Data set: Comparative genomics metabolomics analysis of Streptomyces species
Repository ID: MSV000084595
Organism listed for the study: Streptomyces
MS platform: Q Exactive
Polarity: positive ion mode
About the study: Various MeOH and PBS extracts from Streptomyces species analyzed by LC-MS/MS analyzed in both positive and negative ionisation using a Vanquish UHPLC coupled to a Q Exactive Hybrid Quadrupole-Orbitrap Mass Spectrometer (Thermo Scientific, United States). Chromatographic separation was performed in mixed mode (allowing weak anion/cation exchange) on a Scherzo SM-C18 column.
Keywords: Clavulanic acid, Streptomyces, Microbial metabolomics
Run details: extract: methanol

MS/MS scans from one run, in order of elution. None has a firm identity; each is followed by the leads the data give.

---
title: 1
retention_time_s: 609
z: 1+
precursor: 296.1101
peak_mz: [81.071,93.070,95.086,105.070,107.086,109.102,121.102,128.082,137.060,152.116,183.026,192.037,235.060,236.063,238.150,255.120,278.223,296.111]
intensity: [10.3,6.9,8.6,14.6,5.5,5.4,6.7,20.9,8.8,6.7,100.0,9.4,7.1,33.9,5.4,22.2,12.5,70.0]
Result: Tentative composition C12H19NNaO6+. Another ion of the same compound would help confirm this. Confidence 0.70.
Fragment ions: 81.071: C6H9+ | 93.070: C7H9+ | 95.086: C7H11+ | 105.070: C8H9+ | 107.086: C8H11+ | 109.102: C8H13+ | 121.102: C9H13+ | 137.060: C8H9O2+ | 183.026: C6H8NaO5+ | 296.111: C12H19NNaO6+ (precursor)

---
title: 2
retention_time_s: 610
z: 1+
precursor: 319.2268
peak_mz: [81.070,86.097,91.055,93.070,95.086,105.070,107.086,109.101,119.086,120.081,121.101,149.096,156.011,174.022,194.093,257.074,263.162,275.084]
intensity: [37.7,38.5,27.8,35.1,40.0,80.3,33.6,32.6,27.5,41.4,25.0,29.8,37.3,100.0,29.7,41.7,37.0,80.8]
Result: By mass alone: 149.096 C10H13O+, 121.101 C9H13+, 119.086 C9H11+, 109.101 C8H13+, 107.086 C8H11+, 105.070 C8H9+, 95.086 C7H11+, 93.070 C7H9+, 91.055 C7H7+, 86.097 C5H12N+, 81.070 C6H9+. No confident formula. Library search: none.

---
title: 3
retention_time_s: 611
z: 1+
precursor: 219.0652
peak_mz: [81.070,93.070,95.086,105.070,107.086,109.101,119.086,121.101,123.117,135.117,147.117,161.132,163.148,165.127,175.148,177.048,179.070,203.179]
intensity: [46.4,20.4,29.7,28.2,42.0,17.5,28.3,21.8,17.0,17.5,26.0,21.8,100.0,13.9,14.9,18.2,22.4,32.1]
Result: Tentative composition C12H11O4+. Some main peaks are unassigned, so the spectrum may be mixed.

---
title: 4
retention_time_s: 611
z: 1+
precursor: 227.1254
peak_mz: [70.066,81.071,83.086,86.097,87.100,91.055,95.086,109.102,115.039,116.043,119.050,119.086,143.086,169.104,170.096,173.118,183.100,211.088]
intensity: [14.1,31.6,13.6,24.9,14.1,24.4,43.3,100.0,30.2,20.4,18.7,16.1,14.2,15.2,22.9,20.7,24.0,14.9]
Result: By mass alone: 173.118 C9H17O3+, 86.097 C5H12N+, 83.086 C6H11+. No confident formula. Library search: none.

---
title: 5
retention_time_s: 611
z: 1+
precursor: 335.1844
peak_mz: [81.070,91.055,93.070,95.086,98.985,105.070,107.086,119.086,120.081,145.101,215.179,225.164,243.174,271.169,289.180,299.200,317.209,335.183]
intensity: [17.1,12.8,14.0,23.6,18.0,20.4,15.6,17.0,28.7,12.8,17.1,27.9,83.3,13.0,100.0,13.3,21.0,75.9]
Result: Losses from the precursor: CH2O2 to 289.180, CH2O2 + H2O to 271.169. Tentative formulas, best first: C19H27O5+, score 0.51. If C19H27O5+: fragments: 289.180 C18H25O3+, 271.169 C18H23O2+, 243.174 C17H23O+, 225.164 C17H21+, 215.179 C16H23+, 145.101 C11H13+, 119.086 C9H11+, 107.086 C8H11+, 105.070 C8H9+, 95.086 C7H11+, 93.070 C7H9+, 91.055 C7H7+, 81.070 C6H9+. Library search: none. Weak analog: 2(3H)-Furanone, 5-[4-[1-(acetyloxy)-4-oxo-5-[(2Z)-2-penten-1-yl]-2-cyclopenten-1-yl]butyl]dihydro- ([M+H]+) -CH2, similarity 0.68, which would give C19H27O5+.

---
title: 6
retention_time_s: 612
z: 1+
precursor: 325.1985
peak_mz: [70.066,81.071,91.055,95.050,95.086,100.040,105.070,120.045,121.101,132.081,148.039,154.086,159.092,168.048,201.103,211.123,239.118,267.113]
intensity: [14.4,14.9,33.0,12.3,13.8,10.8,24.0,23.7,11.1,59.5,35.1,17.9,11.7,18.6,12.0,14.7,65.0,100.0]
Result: By mass alone: 159.092 C10H11N2+, 132.081 C9H10N+, 121.101 C9H13+, 105.070 C8H9+, 100.040 C4H6NO2+, 95.086 C7H11+, 95.050 C6H7O+, 91.055 C7H7+, 81.071 C6H9+, 70.066 C4H8N+. No confident formula. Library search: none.

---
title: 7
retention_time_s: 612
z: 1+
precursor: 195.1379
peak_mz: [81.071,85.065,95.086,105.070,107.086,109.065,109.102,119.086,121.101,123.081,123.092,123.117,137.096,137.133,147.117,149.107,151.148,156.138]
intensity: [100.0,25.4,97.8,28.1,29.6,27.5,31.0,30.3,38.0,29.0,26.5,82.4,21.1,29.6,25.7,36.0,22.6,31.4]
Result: Losses from the precursor: CO2 to 151.148. By mass alone: 151.148 C11H19+, 149.107 C9H13N2+, 147.117 C11H15+, 137.133 C10H17+, 137.096 C9H13O+, 123.117 C9H15+, 123.092 C7H11N2+, 123.081 C8H11O+, 121.101 C9H13+, 119.086 C9H11+, 109.102 C8H13+, 109.065 C7H9O+, 107.086 C8H11+, 105.070 C8H9+, 95.086 C7H11+, 85.065 C5H9O+, 81.071 C6H9+. No confident formula. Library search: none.

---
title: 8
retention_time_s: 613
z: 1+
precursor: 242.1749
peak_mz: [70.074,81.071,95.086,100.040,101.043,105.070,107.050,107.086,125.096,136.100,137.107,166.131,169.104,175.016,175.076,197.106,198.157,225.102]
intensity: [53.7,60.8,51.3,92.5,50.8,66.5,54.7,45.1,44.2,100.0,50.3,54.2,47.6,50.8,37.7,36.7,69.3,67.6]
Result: Tentative composition C13H24NO3+. Confidence 0.86.
Fragment ions: 81.071: C6H9+ | 95.086: C7H11+ | 105.070: C8H9+ | 107.050: C7H7O+ | 107.086: C8H11+ | 125.096: C8H13O+

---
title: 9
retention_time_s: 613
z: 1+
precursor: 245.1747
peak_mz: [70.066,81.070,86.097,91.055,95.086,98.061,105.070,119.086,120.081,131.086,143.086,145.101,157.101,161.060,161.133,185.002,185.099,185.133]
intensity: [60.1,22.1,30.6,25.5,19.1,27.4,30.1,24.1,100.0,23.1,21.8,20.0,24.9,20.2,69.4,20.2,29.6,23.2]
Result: By mass alone: 120.081 C8H10N+, 95.086 C7H11+, 86.097 C5H12N+, 81.070 C6H9+, 70.066 C4H8N+. No confident formula. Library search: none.

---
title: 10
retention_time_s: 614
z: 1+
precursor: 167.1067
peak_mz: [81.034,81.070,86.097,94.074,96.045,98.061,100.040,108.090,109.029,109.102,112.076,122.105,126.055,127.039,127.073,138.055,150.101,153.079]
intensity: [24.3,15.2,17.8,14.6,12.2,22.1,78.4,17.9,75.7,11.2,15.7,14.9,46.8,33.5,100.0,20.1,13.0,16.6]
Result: By mass alone: 112.076 C6H10NO+, 109.102 C8H13+, 109.029 C6H5O2+, 98.061 C5H8NO+, 96.045 C5H6NO+, 86.097 C5H12N+, 81.070 C6H9+, 81.034 C5H5O+. No confident formula. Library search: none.

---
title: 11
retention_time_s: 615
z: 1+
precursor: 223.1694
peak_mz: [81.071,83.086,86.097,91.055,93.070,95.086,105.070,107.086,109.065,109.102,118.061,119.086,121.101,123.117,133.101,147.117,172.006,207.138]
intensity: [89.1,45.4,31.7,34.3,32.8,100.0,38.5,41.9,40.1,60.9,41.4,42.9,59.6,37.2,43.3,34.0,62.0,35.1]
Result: By mass alone: 147.117 C11H15+, 133.101 C10H13+, 123.117 C9H15+, 121.101 C9H13+, 119.086 C9H11+, 109.102 C8H13+, 109.065 C7H9O+, 107.086 C8H11+, 105.070 C8H9+, 95.086 C7H11+, 93.070 C7H9+, 91.055 C7H7+, 86.097 C5H12N+, 83.086 C6H11+, 81.071 C6H9+. No confident formula. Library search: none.

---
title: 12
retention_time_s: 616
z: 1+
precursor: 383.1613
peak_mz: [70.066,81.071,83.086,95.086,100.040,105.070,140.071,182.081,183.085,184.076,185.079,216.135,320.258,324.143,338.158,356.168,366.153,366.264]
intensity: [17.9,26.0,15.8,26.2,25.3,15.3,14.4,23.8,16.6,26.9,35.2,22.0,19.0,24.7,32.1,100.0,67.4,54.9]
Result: Tentative composition C21H23N2O5+. A better scan would help confirm this.

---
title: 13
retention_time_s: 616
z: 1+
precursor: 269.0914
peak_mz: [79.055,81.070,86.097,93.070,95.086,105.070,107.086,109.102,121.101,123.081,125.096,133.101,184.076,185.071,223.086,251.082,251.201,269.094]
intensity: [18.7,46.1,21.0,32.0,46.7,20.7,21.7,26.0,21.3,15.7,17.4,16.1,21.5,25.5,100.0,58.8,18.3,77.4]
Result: Losses from the precursor: H2O to 251.082, CH2O2 to 223.086. Tentative formulas, best first: C15H13N2O3+, score 0.86. The first would be C15H12N2O3 as [M+H]+. If C15H13N2O3+: assigned ions: 251.082 C15H11N2O2+, 223.086 C14H11N2O+, 185.071 C11H9N2O+, 184.076 C12H10NO+, 105.070 C8H9+, 93.070 C7H9+, 79.055 C6H7+. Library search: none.

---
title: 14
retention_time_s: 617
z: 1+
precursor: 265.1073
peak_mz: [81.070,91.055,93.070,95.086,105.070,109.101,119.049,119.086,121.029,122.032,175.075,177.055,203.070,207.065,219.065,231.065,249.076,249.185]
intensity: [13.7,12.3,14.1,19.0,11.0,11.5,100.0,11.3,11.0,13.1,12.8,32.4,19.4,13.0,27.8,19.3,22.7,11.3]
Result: Ion C14H17O5+, likely [M+H]+ of C14H16O5; structure open. Confidence 0.85.
Fragment ions: 81.070: C6H9+ | 91.055: C7H7+ | 93.070: C7H9+ | 95.086: C7H11+ | 105.070: C8H9+ | 109.101: C8H13+ | 119.049: C8H7O+ | 119.086: C9H11+ | 121.029: C7H5O2+ | 175.075: C11H11O2+ | 177.055: C10H9O3+ | 203.070: C12H11O3+ | 207.065: C11H11O4+ | 219.065: C12H11O4+ | 231.065: C13H11O4+ | 249.076: C13H13O5+

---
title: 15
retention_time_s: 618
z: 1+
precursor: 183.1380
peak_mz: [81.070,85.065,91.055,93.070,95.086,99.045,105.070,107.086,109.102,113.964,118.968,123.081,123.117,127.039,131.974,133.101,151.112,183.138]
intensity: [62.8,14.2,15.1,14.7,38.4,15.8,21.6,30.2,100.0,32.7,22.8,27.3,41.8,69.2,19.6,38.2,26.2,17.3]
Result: Ion C11H19O2+, likely [M+H]+ of C11H18O2; structure open. Confidence 0.85.
Fragment ions: 81.070: C6H9+ | 85.065: C5H9O+ | 91.055: C7H7+ | 93.070: C7H9+ | 95.086: C7H11+ | 99.045: C5H7O2+ | 105.070: C8H9+ | 107.086: C8H11+ | 109.102: C8H13+ | 123.081: C8H11O+ | 123.117: C9H15+ | 133.101: C10H13+ | 151.112: C10H15O+ | 183.138: C11H19O2+ (precursor)

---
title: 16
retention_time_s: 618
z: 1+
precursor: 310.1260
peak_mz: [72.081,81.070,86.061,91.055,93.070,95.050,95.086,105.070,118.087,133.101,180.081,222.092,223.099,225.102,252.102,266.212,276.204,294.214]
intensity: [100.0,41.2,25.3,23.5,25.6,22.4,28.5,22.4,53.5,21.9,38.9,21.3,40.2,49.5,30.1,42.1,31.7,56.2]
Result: By mass alone: 133.101 C10H13+, 118.087 C5H12NO2+, 105.070 C8H9+, 95.086 C7H11+, 95.050 C6H7O+, 93.070 C7H9+, 91.055 C7H7+, 86.061 C4H8NO+, 81.070 C6H9+, 72.081 C4H10N+. No confident formula. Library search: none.

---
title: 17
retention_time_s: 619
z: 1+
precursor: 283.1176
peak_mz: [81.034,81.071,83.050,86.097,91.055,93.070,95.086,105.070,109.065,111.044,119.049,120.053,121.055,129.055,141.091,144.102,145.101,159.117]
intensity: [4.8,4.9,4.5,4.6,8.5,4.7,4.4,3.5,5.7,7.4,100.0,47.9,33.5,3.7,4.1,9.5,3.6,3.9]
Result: Ion C14H19O6+, likely [M+H]+ of C14H18O6; structure open. Class: Benzene and substituted derivatives. Confidence 0.87.
Fragment ions: 81.034: C5H5O+ | 81.071: C6H9+ | 83.050: C5H7O+ | 91.055: C7H7+ | 93.070: C7H9+ | 95.086: C7H11+ | 109.065: C7H9O+ | 111.044: C6H7O2+ | 119.049: C8H7O+ | 141.091: C8H13O2+

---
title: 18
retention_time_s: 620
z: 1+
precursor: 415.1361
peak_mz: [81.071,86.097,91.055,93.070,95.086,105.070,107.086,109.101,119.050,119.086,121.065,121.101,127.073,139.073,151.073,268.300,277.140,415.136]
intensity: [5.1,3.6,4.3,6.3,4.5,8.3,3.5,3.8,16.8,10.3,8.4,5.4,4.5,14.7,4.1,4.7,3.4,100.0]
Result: By mass alone: 121.101 C9H13+, 121.065 C8H9O+, 119.086 C9H11+, 109.101 C8H13+, 107.086 C8H11+, 105.070 C8H9+, 95.086 C7H11+, 93.070 C7H9+, 91.055 C7H7+, 86.097 C5H12N+, 81.071 C6H9+. No confident formula. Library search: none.

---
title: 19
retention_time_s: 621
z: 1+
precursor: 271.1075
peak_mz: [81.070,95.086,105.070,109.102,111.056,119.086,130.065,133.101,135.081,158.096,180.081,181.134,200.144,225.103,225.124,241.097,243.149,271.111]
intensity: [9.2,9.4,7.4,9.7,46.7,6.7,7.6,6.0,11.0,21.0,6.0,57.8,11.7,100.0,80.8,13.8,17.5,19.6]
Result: Losses from the precursor: CH2O to 241.097, CH2O2 to 225.103. By mass alone: 158.096 C11H12N+, 135.081 C9H11O+, 133.101 C10H13+, 130.065 C9H8N+, 119.086 C9H11+, 111.056 C5H7N2O+, 109.102 C8H13+, 105.070 C8H9+, 95.086 C7H11+, 81.070 C6H9+. No confident formula. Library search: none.

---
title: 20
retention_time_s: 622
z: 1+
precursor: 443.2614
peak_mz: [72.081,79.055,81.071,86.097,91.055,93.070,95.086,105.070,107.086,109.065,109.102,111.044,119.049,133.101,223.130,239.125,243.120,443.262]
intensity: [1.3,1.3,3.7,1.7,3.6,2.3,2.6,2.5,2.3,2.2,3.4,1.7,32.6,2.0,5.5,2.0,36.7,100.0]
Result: By mass alone: 133.101 C10H13+, 109.102 C8H13+, 109.065 C7H9O+, 107.086 C8H11+, 105.070 C8H9+, 95.086 C7H11+, 93.070 C7H9+, 91.055 C7H7+, 81.071 C6H9+. Tentative formulas, best first: C21H40NaO8+, score 0.23. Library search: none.

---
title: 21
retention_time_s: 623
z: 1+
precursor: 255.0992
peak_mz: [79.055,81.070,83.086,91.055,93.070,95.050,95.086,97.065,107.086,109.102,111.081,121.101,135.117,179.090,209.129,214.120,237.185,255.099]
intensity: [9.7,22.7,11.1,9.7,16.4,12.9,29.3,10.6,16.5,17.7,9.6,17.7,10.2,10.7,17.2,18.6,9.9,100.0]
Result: By mass alone: 135.117 C10H15+, 121.101 C9H13+, 111.081 C7H11O+, 109.102 C8H13+, 107.086 C8H11+, 97.065 C6H9O+, 95.086 C7H11+, 95.050 C6H7O+, 93.070 C7H9+, 91.055 C7H7+, 83.086 C6H11+, 81.070 C6H9+, 79.055 C6H7+. No confident formula. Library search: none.

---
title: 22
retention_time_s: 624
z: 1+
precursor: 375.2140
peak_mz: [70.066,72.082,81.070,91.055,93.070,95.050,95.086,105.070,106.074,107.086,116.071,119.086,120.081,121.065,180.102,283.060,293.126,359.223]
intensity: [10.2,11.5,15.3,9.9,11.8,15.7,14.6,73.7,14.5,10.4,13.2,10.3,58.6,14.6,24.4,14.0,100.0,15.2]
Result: By mass alone: 121.065 C8H9O+, 120.081 C8H10N+, 119.086 C9H11+, 116.071 C5H10NO2+, 107.086 C8H11+, 105.070 C8H9+, 95.086 C7H11+, 95.050 C6H7O+, 93.070 C7H9+, 91.055 C7H7+, 81.070 C6H9+, 72.082 C4H10N+, 70.066 C4H8N+. No confident formula. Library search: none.

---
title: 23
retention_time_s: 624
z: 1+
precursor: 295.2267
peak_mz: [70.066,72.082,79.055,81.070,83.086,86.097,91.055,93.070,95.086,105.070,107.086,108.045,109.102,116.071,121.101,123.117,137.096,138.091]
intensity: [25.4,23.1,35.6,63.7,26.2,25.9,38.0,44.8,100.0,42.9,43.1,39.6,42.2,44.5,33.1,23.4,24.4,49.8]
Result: By mass alone: 137.096 C9H13O+, 123.117 C9H15+, 121.101 C9H13+, 109.102 C8H13+, 107.086 C8H11+, 105.070 C8H9+, 95.086 C7H11+, 93.070 C7H9+, 91.055 C7H7+, 86.097 C5H12N+, 83.086 C6H11+, 81.070 C6H9+, 79.055 C6H7+, 70.066 C4H8N+. No confident formula. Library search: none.

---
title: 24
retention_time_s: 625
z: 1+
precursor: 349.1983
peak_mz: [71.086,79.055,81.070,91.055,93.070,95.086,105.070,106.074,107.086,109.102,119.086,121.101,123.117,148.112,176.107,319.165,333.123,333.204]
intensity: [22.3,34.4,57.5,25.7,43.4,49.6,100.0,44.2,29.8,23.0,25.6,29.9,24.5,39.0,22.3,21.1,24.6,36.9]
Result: By mass alone: 148.112 C10H14N+, 123.117 C9H15+, 121.101 C9H13+, 119.086 C9H11+, 109.102 C8H13+, 107.086 C8H11+, 105.070 C8H9+, 95.086 C7H11+, 93.070 C7H9+, 91.055 C7H7+, 81.070 C6H9+, 79.055 C6H7+, 71.086 C5H11+. No confident formula. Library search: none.

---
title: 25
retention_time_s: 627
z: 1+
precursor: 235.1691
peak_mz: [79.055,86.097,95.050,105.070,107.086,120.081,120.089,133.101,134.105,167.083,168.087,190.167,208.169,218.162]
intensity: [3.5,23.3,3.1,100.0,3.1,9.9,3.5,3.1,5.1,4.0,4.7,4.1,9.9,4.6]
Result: By mass alone: 105.070 C8H9+, 86.097 C5H12N+. No confident formula. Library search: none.
